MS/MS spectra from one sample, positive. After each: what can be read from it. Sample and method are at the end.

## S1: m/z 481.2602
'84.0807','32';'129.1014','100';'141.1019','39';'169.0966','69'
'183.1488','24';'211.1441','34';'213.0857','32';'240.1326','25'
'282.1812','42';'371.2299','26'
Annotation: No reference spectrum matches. No confident formula. By mass alone: 169.0966 C8H13N2O2+, 141.1019 C7H13N2O+, 84.0807 C5H10N+. Possible markers: 84.0807 (lysine or pipecolate immonium). RT 3.2 min.

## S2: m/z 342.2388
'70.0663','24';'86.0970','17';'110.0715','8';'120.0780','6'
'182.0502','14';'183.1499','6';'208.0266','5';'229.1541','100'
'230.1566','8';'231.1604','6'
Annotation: Likely formula C17H31N3O4 ([M+H]+, ion C17H32N3O4+). A better scan would help confirm this. Estimated probability 0.92. RT 3.2 min.
Chance of each structure for C17H31N3O4 [M+H]+: 0.18 diprotin A, CCC(C)C(N)C(=O)N1CCCC1C(=O)NC(C(=O)O)C(C)CC; 0.06 Leu-Pro-Ile, CCC(C)C(NC(=O)C1CCCN1C(=O)C(N)CC(C)C)C(=O)O; 0.05 Ile-Pro-Leu, CCC(C)C(N)C(=O)N1CCCC1C(=O)NC(CC(C)C)C(=O)O; 0.03 Leu-Pro-Leu, CC(C)CC(N)C(=O)N1CCCC1C(=O)NC(CC(C)C)C(=O)O; 0.68 something else
Assigned peaks: 86.0970 C5H12N+; 110.0715 C5H8N3+; 229.1541 C11H21N2O3+

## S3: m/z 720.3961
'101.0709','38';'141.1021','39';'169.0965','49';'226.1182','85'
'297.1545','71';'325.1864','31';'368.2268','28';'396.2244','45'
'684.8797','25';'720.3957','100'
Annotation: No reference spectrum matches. No confident formula. By mass alone: 169.0965 C8H13N2O2+, 141.1021 C7H13N2O+, 101.0709 C4H9N2O+. RT 3.2 min.

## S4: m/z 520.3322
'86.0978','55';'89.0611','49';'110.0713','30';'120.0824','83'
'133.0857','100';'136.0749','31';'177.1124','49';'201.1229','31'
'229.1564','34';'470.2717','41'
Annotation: Best ion formula, uncertain: C22H50NO12+. A better scan would help confirm this. RT 3.2 min.

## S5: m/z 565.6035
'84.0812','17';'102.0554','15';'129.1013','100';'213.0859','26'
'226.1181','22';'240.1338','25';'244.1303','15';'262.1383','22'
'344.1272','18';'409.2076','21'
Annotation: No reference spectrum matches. No confident formula. By mass alone: 84.0812 C5H10N+. Possible markers: 84.0812 (lysine or pipecolate immonium). RT 3.3 min.

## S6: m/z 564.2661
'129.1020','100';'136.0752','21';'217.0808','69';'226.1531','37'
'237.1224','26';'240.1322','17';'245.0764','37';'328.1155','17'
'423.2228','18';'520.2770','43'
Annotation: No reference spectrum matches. No confident formula. By mass alone: 136.0752 C8H10NO+, 129.1020 C6H13N2O+. Possible markers: 136.0752 (tyrosine immonium). RT 3.3 min.

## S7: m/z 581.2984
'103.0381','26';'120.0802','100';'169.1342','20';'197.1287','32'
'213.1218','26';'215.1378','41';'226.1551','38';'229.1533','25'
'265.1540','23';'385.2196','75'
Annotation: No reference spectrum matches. No confident formula. By mass alone: 120.0802 C8H10N+, 103.0381 C4H7O3+. Possible markers: 120.0802 (phenylalanine immonium). RT 3.4 min.

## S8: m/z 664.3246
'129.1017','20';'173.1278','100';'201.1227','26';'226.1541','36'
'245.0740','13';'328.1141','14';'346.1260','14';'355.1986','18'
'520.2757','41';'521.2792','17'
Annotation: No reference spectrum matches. No confident formula. By mass alone: 129.1017 C6H13N2O+. RT 3.4 min.

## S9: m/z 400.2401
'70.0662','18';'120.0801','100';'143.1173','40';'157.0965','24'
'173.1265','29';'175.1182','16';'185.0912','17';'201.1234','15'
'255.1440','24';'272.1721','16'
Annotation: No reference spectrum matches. No confident formula. By mass alone: 157.0965 C7H13N2O2+, 143.1173 C7H15N2O+, 120.0801 C8H10N+. Possible markers: 120.0801 (phenylalanine immonium). RT 3.4 min.

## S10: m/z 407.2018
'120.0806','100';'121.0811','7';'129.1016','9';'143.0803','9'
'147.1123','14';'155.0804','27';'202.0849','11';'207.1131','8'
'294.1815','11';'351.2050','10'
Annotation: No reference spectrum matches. No confident formula. By mass alone: 147.1123 C6H15N2O2+, 129.1016 C6H13N2O+, 120.0806 C8H10N+. Possible markers: 120.0806 (phenylalanine immonium). RT 3.5 min.

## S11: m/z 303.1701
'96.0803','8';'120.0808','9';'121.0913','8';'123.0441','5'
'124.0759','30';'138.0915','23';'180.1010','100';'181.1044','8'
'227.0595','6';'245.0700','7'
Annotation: Best ion formula, uncertain: C17H23N2O3+. Estimated probability 0.53. RT 3.6 min.
Assigned peaks: 96.0803 C6H10N+; 120.0808 C8H10N+; 123.0441 C7H7O2+; 124.0759 C7H10NO+; 138.0915 C8H12NO+; 180.1010 C10H14NO2+

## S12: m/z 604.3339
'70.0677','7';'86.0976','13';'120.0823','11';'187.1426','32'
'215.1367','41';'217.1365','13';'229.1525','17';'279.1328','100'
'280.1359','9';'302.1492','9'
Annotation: Best ion formula, uncertain: C30H46N5O8+. Estimated probability 0.56. RT 3.6 min.
Assigned peaks: 279.1328 C14H19N2O4+; 302.1492 C16H20N3O3+

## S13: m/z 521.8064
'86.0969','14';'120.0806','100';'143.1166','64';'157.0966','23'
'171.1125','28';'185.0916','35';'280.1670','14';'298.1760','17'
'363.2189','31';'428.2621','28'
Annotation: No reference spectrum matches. No confident formula. By mass alone: 171.1125 C8H15N2O2+, 157.0966 C7H13N2O2+, 120.0806 C8H10N+. Possible markers: 120.0806 (phenylalanine immonium). RT 3.6 min.

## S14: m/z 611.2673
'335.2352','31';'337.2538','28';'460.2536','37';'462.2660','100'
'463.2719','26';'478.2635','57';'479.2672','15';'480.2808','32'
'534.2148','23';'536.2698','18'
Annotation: Best ion formula, uncertain: C26H47N2O10S2+. This ion alone may not settle the call. Estimated probability 0.82. RT 3.8 min.
Assigned peaks: 337.2538 C21H37OS+; 536.2698 C25H46NO7S2+

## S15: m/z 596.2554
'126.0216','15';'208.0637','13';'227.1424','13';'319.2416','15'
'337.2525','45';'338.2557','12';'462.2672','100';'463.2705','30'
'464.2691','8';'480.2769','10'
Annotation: [M+H]+ of C26H45NO10S2; a weak lead is 3-Sulfocholyltaurine, CC(CCC(=O)NCCS(=O)(=O)O)C1CCC2C3C(O)CC4CC(OS(=O)(=O)O)CCC4(C)C3CC(O)C12C or something close to it. Estimated probability 0.53. RT 3.8 min.
Chance of each structure for C26H45NO10S2 [M+H]+: 0.40 3-Sulfocholyltaurine, CC(CCC(=O)NCCS(=O)(=O)O)C1CCC2C3C(O)CC4CC(OS(=O)(=O)O)CCC4(C)C3CC(O)C12C; 0.13 CC(CCC(=O)NCCS(=O)(=O)O)C1CCC2C3C(OS(=O)(=O)O)CC4CC(O)CCC4(C)C3CC(O)C12C; 0.06 CC(CCC(=O)NCCS(=O)(=O)O)C1CCC2C3C(OS(=O)(=O)O)C(O)C4CC(O)CCC4(C)C3CCC12C; 0.41 something else
Assigned peaks: 126.0216 C2H8NO3S+; 208.0637 C7H14NO4S+; 227.1424 C16H19O+; 319.2416 C24H31+; 337.2525 C24H33O+; 480.2769 C22H42NO10+

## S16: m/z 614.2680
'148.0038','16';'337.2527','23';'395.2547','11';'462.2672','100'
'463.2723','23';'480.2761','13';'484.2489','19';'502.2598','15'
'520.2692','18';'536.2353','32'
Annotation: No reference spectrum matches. Ranked ion formulas (unconfirmed): C35H40N3O5S+, score 0.08. RT 3.9 min.

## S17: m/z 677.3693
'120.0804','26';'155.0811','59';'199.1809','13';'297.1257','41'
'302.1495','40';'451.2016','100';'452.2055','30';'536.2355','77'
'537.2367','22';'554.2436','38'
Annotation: Likely formula C33H52N6O7S ([M+H]+, ion C33H53N6O7S+). Class: Polypeptides. Estimated probability 0.89. RT 3.9 min.
Assigned peaks: 120.0804 C8H10N+; 155.0811 C7H11N2O2+; 199.1809 C11H23N2O+; 554.2436 C30H38N2O6S+•

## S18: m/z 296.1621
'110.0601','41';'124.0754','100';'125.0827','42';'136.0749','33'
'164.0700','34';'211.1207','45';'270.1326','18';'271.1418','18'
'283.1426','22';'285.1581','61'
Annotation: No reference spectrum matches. No confident formula. By mass alone: 124.0754 C7H10NO+, 110.0601 C6H8NO+. RT 4.1 min.

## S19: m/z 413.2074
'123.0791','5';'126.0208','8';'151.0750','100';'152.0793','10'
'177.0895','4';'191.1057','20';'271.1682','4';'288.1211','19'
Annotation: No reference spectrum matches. Ranked ion formulas (unconfirmed): C23H29N2O5+, score 0.72. Top candidate: [M+H]+ of C23H28N2O5. Assuming C23H29N2O5+: peaks explained: 288.1211 C16H18NO4+, 191.1057 C12H15O2+, 151.0750 C9H11O2+. RT 4.2 min.

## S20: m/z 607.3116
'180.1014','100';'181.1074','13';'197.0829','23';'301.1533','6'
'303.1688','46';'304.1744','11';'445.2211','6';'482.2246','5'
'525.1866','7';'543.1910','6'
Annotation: Best ion formula, uncertain: C33H43N4O7+. Estimated probability 0.82. RT 4.4 min.
Assigned peaks: 180.1014 C10H14NO2+; 197.0829 C13H11NO+•; 301.1533 C17H21N2O3+; 303.1688 C17H23N2O3+

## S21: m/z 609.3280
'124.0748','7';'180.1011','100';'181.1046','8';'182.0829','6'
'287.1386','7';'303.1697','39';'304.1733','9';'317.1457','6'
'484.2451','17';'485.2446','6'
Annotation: Likely formula C33H44N4O7 ([M+H]+, ion C33H45N4O7+). Class: Tetrapyrroles and derivatives. Estimated probability 0.86. RT 4.5 min.
Chance of each structure for C33H44N4O7 [M+H]+: 0.30 CCC1=C(C)C(Cc2[nH]c(Cc3[nH]c(CC4NC(=O)C(C)=C4CCO)c(C)c3CCC(=O)O)c(CCC(=O)O)c2C)NC1=O; 0.04 CC=C1C(=O)NC(Cc2[nH]c(Cc3[nH]c(=CC4NC(=O)C(C)C4CC)c(=CO)c3CCC(=O)O)c(CCC(=O)O)c2C)C1C; 0.04 CCC1C(=O)NC(Cc2[nH]c(Cc3[nH]c(C=C4NC(=O)C(C)C4CC)c(C)c3CCC(=O)O)c(CCC(=O)O)c2C)C1=CO; 0.62 something else
Assigned peaks: 124.0748 C7H10NO+; 180.1011 C10H14NO2+; 287.1386 C16H19N2O3+; 303.1697 C17H23N2O3+; 317.1457 C12H21N4O6+; 484.2451 C31H34NO4+

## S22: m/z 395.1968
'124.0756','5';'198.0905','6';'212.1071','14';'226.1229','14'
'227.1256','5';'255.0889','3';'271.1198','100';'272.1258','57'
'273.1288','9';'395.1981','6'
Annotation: Best ion formula, uncertain: C23H27N2O4+. A better scan would help confirm this. Estimated probability 0.80. RT 4.6 min.
Assigned peaks: 124.0756 C7H10NO+; 198.0905 C13H12NO+; 212.1071 C14H14NO+; 226.1229 C15H16NO+; 271.1198 C16H17NO3+•; 395.1981 precursor

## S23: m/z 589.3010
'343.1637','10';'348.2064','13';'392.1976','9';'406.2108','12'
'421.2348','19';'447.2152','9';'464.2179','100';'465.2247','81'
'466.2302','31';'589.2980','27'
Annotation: Likely formula C33H40N4O6 ([M+H]+, ion C33H41N4O6+). Class: Tetrapyrroles and derivatives. Estimated probability 0.87. RT 4.6 min.
Chance of each structure for C33H40N4O6 [M+H]+: 0.13 CC=C1C(=CC2=NC(=Cc3[nH]c(CC4NC(=O)C(CC)=C4C)c(C)c3CCC(=O)O)C(CCC(=O)O)=C2C)NC(=O)C1C (in silico); 0.87 something else
Assigned peaks: 343.1637 C19H23N2O4+; 348.2064 C22H26N3O+; 406.2108 C24H28N3O3+; 447.2152 C28H31O5+; 464.2179 C26H30N3O5+; 465.2247 C28H33O6+; 589.2980 precursor

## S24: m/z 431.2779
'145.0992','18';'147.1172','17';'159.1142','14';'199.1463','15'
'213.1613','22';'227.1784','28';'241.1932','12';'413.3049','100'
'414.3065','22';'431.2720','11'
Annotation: Best ion formula, uncertain: C24H40NaO5+. RT 4.7 min.

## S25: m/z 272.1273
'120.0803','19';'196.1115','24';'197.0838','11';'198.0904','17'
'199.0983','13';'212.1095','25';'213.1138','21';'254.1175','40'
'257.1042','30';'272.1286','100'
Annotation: Likely formula C16H17NO3 ([M+H]+, ion C16H18NO3+). Estimated probability 0.85. RT 4.8 min.
Assigned peaks: 120.0803 C8H10N+; 196.1115 C14H14N+; 197.0838 C13H11NO+•; 198.0904 C13H12NO+; 199.0983 C13H13NO+•; 213.1138 C14H15NO+•; 254.1175 C16H16NO2+; 257.1042 C15H15NO3+•; 272.1286 precursor

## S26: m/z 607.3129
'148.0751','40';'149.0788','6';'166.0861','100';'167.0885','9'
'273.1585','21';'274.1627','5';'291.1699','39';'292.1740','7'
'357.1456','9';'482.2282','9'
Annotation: Likely formula C33H42N4O7 ([M+H]+, ion C33H43N4O7+). Class: Tetrapyrroles and derivatives. Estimated probability 0.72. RT 4.8 min.
Assigned peaks: 148.0751 C9H10NO+; 166.0861 C9H12NO2+; 273.1585 C16H21N2O2+; 291.1699 C16H23N2O3+; 482.2282 C26H32N3O6+

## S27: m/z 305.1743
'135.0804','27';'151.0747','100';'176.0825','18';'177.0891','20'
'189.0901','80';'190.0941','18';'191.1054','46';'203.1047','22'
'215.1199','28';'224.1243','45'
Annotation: The ion is C18H25O4+. A better scan would help confirm this. Estimated probability 0.95. RT 4.8 min.
Chance of each structure for C18H24O4 [M+H]+: 0.04 CCC(C1CCc2cc(OC)ccc2C1=O)C(C)(C)C(=O)O; 0.03 CCCCCCC(=CC1=C(C)C(=O)C(C)=C(C)C1=O)C(=O)O; 0.03 CCCCC(=CC1=C(C)C(=O)C(C)=C(C)C1=O)C(=O)COC; 0.90 something else
Assigned peaks: 135.0804 C9H11O+; 151.0747 C9H11O2+; 176.0825 C11H12O2+•; 189.0901 C12H13O2+; 191.1054 C12H15O2+

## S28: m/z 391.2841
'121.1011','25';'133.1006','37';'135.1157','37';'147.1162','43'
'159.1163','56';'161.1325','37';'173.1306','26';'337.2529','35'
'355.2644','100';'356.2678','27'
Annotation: Likely formula C24H38O4 ([M+H]+, ion C24H39O4+). Class: Steroids and steroid derivatives. Estimated probability 0.79. RT 4.8 min.
Chance of each structure: 0.16 CC(CCC(=O)O)C1CCC2C3CC(=O)C4CC(O)CCC4(C)C3CCC12C as [M+H]+; 0.06 3beta,7beta-Dihydroxychol-5-en-24-oic Acid, CC(CCC(=O)O)C1CCC2C3C(O)C=C4CC(O)CCC4(C)C3CCC12C as [M+H]+; 0.04 Muricholic acid, CC(CCC(=O)O)C1CCC2C3C(O)C(O)C4CC(O)CCC4(C)C3CCC12C as [M+H-H2O]+; 0.04 12alpha-hydroxy-3-oxo-5beta-cholan-24-oate, CC(CCC(=O)O)C1CCC2C3CCC4CC(=O)CCC4(C)C3CC(O)C12C as [M+H]+; 0.70 something else
Assigned peaks: 121.1011 C9H13+; 133.1006 C10H13+; 135.1157 C10H15+; 147.1162 C11H15+; 159.1163 C12H15+; 161.1325 C12H17+; 337.2529 C24H33O+

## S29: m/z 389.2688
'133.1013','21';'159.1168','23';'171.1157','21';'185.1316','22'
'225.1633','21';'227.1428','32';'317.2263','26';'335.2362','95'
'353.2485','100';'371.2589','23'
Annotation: The ion is C24H37O4+. Estimated probability 1.00. RT 4.9 min.
Assigned peaks: 133.1013 C10H13+; 159.1168 C12H15+; 171.1157 C13H15+; 185.1316 C14H17+; 225.1633 C17H21+; 227.1428 C16H19O+; 317.2263 C24H29+; 335.2362 C24H31O+

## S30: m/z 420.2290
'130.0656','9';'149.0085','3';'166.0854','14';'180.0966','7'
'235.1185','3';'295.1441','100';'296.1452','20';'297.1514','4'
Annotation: Best ion formula, uncertain: C25H30N3O3+. Estimated probability 0.61. RT 5.1 min.
Assigned peaks: 130.0656 C9H8N+; 166.0854 C9H12NO2+; 295.1441 C18H19N2O2+

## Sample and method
Sample origin: Mus musculus
Instrument: impact
Method: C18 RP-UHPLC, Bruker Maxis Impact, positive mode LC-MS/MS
